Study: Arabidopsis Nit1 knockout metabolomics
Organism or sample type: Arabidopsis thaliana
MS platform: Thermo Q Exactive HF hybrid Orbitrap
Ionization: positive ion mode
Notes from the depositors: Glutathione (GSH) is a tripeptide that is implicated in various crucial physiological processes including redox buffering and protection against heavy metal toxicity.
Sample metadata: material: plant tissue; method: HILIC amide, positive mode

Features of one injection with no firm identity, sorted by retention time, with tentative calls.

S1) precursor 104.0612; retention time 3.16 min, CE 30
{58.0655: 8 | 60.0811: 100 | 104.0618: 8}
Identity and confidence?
Best ion formula, uncertain: C5H11S+. What was isolated is the M+1 isotope of that ion. The spectrum may be mixed.

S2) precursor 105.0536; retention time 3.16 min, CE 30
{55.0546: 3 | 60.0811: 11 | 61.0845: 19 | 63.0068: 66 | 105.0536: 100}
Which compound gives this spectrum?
Mass differences fit C3H6 to 63.0068. The spectrum may be mixed.

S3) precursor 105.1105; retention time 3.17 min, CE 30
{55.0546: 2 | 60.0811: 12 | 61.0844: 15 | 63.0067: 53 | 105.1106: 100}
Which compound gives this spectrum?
Composition C5H14NO+; not identified further. What was isolated is the M+1 isotope of that ion. The spectrum may be mixed.

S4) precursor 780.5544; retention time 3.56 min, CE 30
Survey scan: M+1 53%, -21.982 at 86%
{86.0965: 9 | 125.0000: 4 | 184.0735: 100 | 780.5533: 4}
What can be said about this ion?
Best ion formula, uncertain: C42H80NNaO8P+. Another ion of the same compound would help confirm this.
Peaks: 780.5533 C42H80NNaO8P+ precursor | 86.0965 C5H12N+

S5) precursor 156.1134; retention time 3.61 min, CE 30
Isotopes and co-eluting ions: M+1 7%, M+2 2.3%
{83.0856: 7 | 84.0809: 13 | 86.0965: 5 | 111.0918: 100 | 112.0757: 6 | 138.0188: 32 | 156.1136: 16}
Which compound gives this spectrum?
C7H14N3O+; most likely C7H13N3O as [M+H]+. No structure assigned. Class: Carboxylic acids and derivatives.
Peaks: 156.1136 C7H14N3O+ precursor | 112.0757 C6H10NO+ | 111.0918 C6H11N2+ | 86.0965 C5H12N+ | 84.0809 C5H10N+ | 83.0856 C6H11+

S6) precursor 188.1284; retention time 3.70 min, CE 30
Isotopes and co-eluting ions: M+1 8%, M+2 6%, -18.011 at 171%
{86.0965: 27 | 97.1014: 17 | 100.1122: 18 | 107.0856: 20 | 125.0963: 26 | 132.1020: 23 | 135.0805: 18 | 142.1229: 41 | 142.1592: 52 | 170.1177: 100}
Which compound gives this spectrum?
C9H18NO3+; most likely C9H17NO3 as [M+H]+. No structure assigned.
Peaks: 170.1177 C9H16NO2+ | 142.1229 C8H16NO+ | 135.0805 C9H11O+ | 132.1020 C6H14NO2+ | 125.0963 C8H13O+ | 107.0856 C8H11+ | 100.1122 C6H14N+ | 97.1014 C7H13+ | 86.0965 C5H12N+

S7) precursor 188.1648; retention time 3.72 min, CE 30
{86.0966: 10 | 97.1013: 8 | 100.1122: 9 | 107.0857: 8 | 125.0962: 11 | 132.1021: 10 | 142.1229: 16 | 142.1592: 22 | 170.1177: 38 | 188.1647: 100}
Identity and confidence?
C10H22NO2+; most likely C10H21NO2 as [M+H]+. No structure assigned. Class: Carboxylic acids and derivatives. The spectrum may be mixed.
Peaks: 188.1647 C10H22NO2+ precursor | 142.1592 C9H20N+ | 142.1229 C8H16NO+ | 132.1021 C6H14NO2+ | 125.0962 C8H13O+ | 107.0857 C8H11+ | 100.1122 C6H14N+ | 97.1013 C7H13+ | 86.0966 C5H12N+

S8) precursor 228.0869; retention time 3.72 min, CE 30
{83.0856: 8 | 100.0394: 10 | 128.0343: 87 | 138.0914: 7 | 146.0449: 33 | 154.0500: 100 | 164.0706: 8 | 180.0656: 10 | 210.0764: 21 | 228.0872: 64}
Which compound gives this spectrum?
Best ion formula, uncertain: C10H14NO5+. The call may need more than this one scan. The spectrum may be mixed.
Peaks: 228.0872 C10H14NO5+ precursor | 210.0764 C10H12NO4+ | 180.0656 C9H10NO3+ | 164.0706 C9H10NO2+ | 154.0500 C7H8NO3+ | 146.0449 C5H8NO4+ | 138.0914 C8H12NO+ | 128.0343 C5H6NO3+ | 100.0394 C4H6NO2+ | 83.0856 C6H11+

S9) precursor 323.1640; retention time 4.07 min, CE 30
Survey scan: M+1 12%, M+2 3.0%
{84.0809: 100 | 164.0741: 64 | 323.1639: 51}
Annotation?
Candidate ion formulas, none certain: C13H27N2O5S+ (score 0.85, explains 88%). If right, neutral C13H26N2O5S, [M+H]+. Under C13H27N2O5S+: assigned ions: 164.0741 C6H14NO2S+, 84.0809 C5H10N+.

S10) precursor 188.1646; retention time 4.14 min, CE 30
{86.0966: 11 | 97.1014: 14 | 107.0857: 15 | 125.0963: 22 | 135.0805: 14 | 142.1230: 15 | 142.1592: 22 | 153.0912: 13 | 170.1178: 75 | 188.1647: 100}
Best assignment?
C10H22NO2+; most likely C10H21NO2 as [M+H]+. No structure assigned. The spectrum may be mixed.
Peaks: 188.1647 C10H22NO2+ precursor | 142.1592 C9H20N+ | 142.1230 C8H16NO+ | 125.0963 C8H13O+ | 107.0857 C8H11+ | 97.1014 C7H13+ | 86.0966 C5H12N+

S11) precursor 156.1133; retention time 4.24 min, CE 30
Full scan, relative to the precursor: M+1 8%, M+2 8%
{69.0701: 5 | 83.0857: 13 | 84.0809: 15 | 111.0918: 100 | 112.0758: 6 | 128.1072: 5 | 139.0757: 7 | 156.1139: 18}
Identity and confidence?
C7H14N3O+; most likely C7H13N3O as [M+H]+. No structure assigned. Class: Carboxylic acids and derivatives.
Peaks: 156.1139 C7H14N3O+ precursor | 112.0758 C6H10NO+ | 111.0918 C6H11N2+ | 84.0809 C5H10N+ | 83.0857 C6H11+ | 69.0701 C5H9+

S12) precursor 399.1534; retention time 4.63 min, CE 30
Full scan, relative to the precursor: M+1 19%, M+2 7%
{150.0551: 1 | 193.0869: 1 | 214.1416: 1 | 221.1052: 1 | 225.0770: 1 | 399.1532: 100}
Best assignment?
C16H28KN2O7+; most likely C16H28N2O7 as [M+K]+. No structure assigned. Another ion of the same compound would help confirm this.
Peaks: 399.1532 C16H28KN2O7+ precursor | 225.0770 C11H13O5+ | 221.1052 C10H18KN2O+ | 193.0869 C11H13O3+ | 150.0551 C8H8NO2+

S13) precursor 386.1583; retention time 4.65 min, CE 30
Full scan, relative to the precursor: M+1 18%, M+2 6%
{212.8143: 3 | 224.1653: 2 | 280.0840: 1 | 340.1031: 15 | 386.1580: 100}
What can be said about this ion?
Composition C16H29KNO7+; not identified further. Another ion of the same compound would help confirm this.

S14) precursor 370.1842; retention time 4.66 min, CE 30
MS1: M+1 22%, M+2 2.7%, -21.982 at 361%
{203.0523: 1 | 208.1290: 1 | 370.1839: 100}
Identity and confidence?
Composition C16H29NNaO7+; not identified further. Another ion of the same compound would help confirm this.

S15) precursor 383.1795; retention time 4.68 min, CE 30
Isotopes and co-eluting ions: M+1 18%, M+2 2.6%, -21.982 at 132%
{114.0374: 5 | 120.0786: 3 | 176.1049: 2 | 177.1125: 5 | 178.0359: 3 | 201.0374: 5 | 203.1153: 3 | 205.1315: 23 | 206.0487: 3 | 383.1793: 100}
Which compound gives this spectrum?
C16H28N2NaO7+; most likely C16H28N2O7 as [M+Na]+. No structure assigned. Another ion of the same compound would help confirm this.
Peaks: 383.1793 C16H28N2NaO7+ precursor | 205.1315 C10H18N2NaO+ | 203.1153 C10H16N2NaO+ | 201.0374 C6H10NaO6+ | 178.0359 C6H7N2NaO3+• | 177.1125 C8H17O4+ | 176.1049 C9H15NNaO+ | 120.0786 C6H11NNa+

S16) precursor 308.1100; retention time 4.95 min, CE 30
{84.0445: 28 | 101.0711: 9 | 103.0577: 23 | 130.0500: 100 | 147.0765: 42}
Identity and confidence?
Candidate ion formulas, none certain: C11H22N3O3S2+ (score 0.65, explains 97%). If right, neutral C11H21N3O3S2, [M+H]+. Under C11H22N3O3S2+: peaks explained: 147.0765 C5H11N2O3+, 130.0500 C5H8NO3+, 103.0577 C5H11S+, 101.0711 C4H9N2O+, 84.0445 C4H6NO+.

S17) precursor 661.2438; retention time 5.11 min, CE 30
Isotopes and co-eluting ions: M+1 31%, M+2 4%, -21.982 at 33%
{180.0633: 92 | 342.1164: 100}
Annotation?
C26H42N2NaO16+; most likely C13H21NO8 as [2M+Na]+. No structure assigned. Class: Carboxylic acids and derivatives. Another ion of the same compound would help confirm this.
Peaks: 342.1164 C13H21NNaO8+ | 180.0633 C7H11NNaO3+

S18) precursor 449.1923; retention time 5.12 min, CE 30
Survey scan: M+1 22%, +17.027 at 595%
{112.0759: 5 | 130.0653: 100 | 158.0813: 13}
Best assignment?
Candidate ion formulas, none certain: C22H29N2O8+ (score 0.87, explains 100%). If right, neutral C22H28N2O8, [M+H]+. Under C22H29N2O8+: main product ions: 158.0813 C7H12NO3+, 130.0653 C9H8N+, 112.0759 C6H10NO+.

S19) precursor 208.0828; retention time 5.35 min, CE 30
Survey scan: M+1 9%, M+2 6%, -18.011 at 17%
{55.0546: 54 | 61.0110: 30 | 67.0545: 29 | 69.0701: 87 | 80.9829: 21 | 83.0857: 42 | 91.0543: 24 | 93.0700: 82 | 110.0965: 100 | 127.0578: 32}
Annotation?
C8H18NOS2+; most likely C8H17NOS2 as [M+H]+. No structure assigned.
Chance of each structure for C8H17NOS2 [M+H]+: 7% N-hydroxy-7-methylsulfanylheptanethioamide, CSCCCCCCC(S)=NO (in silico) | 5% CSCCCCCCC(=N)SO (in silico) | 88% something else
Peaks: 127.0578 C7H11S+ | 110.0965 C7H12N+ | 93.0700 C7H9+ | 91.0543 C7H7+ | 83.0857 C6H11+ | 80.9829 CH5S2+ | 69.0701 C5H9+ | 67.0545 C5H7+ | 61.0110 C2H5S+ | 55.0546 C4H7+

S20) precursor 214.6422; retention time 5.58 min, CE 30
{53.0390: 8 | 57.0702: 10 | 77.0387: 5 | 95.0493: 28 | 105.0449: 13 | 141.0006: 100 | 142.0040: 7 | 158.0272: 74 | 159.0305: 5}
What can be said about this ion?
Not annotated.

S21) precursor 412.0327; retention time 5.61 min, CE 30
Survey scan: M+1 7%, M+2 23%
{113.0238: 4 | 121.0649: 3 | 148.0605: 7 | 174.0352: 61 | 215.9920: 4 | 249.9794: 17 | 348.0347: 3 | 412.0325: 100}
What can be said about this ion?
C12H23KNO6S3+; most likely C12H23NO6S3 as [M+K]+. No structure assigned. Class: Organooxygen compounds. Another ion of the same compound would help confirm this.
Peaks: 412.0325 C12H23KNO6S3+ precursor | 348.0347 C11H19KNO5S2+ | 249.9794 C6H13KNOS3+ | 215.9920 C6H11KNOS2+ | 174.0352 C5H13KNOS+ | 148.0605 C5H10NO4+ | 121.0649 C8H9O+ | 113.0238 C5H5O3+

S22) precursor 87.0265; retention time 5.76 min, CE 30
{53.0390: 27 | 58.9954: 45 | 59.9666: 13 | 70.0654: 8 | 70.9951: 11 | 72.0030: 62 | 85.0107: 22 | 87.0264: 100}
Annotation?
Mass differences fit C2H4 to 58.9954, H2S to 53.0390. By mass alone: 53.0390 C4H5+.

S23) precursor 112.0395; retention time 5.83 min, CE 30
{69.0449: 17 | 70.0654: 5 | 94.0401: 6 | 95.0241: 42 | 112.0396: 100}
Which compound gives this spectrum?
Best ion formula, uncertain: C5H6NO2+. The spectrum may be mixed.

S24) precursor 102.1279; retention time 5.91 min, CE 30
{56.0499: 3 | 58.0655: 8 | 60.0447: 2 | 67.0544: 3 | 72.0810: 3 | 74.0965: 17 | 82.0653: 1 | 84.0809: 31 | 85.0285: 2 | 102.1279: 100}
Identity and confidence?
C6H16N+; most likely C6H15N as [M+H]+. No structure assigned. The spectrum may be mixed.

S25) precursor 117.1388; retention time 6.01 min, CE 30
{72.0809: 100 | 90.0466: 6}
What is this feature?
[M+H]+ of C6H16N2, probably Tetramethylethylenediamine, CN(C)CCN(C)C. Class: Organonitrogen compounds.
Chance of each structure for C6H16N2 [M+H]+: 78% Tetramethylethylenediamine, CN(C)CCN(C)C | 4% N,N'-Diethylethylenediamine, CCNCCNCC | 18% something else
Peaks: 72.0809 C4H10N+

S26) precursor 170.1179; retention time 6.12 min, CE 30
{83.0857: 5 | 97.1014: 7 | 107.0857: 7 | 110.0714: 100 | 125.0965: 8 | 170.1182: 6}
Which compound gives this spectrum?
Composition C9H16NO2+; not identified further. The spectrum may be mixed.

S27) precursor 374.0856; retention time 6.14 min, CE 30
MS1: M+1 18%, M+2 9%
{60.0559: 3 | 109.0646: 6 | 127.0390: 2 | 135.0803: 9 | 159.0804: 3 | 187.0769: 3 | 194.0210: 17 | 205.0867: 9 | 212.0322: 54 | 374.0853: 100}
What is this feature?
Mass differences fit C6H10O5 to 212.0322, C6H12O6 to 194.0210. Candidate ion formulas, none certain: C11H21NO11P+ (score 0.51, explains 79%); C16H17NNaO8+ (score 0.24, explains 79%). Under C11H21NO11P+: assigned ions: 212.0322 C5H11NO6P+, 194.0210 C5H9NO5P+, 159.0804 C11H11O+, 135.0803 C9H11O+, 127.0390 C6H7O3+, 109.0646 C7H9O+.

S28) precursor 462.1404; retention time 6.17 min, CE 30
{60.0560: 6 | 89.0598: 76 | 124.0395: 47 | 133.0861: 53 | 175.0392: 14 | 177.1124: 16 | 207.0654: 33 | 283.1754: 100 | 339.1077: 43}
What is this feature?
Best ion formula, uncertain: C22H24NO10+. The spectrum may be mixed.
Peaks: 339.1077 C16H19O8+ | 207.0654 C11H11O4+ | 177.1124 C8H17O4+ | 175.0392 C10H7O3+ | 133.0861 C6H13O3+ | 124.0395 C6H6NO2+ | 89.0598 C4H9O2+

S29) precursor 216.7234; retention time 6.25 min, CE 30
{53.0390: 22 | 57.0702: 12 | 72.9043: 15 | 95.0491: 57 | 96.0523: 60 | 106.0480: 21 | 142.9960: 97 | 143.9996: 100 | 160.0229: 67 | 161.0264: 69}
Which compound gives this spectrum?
Unknown.

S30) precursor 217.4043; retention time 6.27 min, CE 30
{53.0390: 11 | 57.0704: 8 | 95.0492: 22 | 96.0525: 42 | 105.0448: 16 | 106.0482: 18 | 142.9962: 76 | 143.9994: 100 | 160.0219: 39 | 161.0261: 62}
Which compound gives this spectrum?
No confident match or formula.

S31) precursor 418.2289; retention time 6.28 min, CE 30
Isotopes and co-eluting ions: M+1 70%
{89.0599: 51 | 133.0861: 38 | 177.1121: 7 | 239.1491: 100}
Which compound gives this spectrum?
By mass alone: 133.0861 C6H13O3+, 89.0599 C4H9O2+. Often a marker: 133.0861 (polyethylene glycol unit), 89.0599 (polyethylene glycol unit); isomers are possible.

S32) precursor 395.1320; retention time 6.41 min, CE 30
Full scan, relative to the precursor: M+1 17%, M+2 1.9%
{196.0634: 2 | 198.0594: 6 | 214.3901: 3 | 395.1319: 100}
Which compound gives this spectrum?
Composition C14H28KO10+; not identified further. Another ion of the same compound would help confirm this.

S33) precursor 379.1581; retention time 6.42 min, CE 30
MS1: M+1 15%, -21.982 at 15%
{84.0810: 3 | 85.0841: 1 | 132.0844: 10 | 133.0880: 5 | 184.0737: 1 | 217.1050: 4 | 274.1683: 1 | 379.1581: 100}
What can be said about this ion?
Mass differences fit C6H10O5 to 217.1050. By mass alone: 84.0810 C5H10N+. Often a marker: 84.0810 (lysine or pipecolate immonium); isomers are possible.

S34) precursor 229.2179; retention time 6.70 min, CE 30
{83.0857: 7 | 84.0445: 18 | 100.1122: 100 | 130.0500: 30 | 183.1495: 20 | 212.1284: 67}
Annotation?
By mass alone: 83.0857 C6H11+. The spectrum may be mixed.
